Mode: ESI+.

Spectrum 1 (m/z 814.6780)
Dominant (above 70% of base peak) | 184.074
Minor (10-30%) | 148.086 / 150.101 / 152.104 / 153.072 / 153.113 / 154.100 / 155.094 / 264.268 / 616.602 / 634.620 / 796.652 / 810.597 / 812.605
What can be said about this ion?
Fragments with one fitting formula: 153.113 C7H13N4+. Retention time: 12.1 min.

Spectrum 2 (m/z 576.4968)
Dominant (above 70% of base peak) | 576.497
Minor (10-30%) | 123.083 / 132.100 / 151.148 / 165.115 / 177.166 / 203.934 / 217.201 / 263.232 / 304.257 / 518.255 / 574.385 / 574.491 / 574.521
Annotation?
Composition C34H67NNaO4+; not identified further. This ion alone may not settle the call. Much of the strong signal is not assigned to this ion. Retention time: 12.4 min.

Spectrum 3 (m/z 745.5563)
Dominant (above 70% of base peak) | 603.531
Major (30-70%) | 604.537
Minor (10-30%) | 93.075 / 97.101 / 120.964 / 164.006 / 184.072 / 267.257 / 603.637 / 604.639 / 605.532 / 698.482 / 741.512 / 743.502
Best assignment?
Fragments with one fitting formula: 97.101 C7H13+. Retention time: 12.5 min.

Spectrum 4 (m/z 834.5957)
Dominant (above 70% of base peak) | 184.073
Minor (10-30%) | 573.490 [C37H65O4+] / 786.591
Trace (below 10%) | 87.095 / 166.051 / 184.108 / 204.070 / 285.999 / 439.254 / 522.599 [C36H76N+] / 577.533 / 604.541 [C35H75NO4P+] / 773.516 / 834.605
What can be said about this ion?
Likely the lipid PC 40:6 (C48H84NO8P, [M+H]+). This scan alone may not settle the call. Estimated probability 0.82. Retention time: 13.2 min.

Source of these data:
Species named by the depositors: Homo sapiens
Mass spectrometer: maXis
Study design: Co-cultures of cystic fibrosis sputum samples with fermented food samples were grown in the WinCF system. Designs include fermented foods alone, sputum alone, sputum with food, and fermented foods at varying pH.
Food sample: FF10
Material: fermented food
Data set: CF Sputum vs. Food
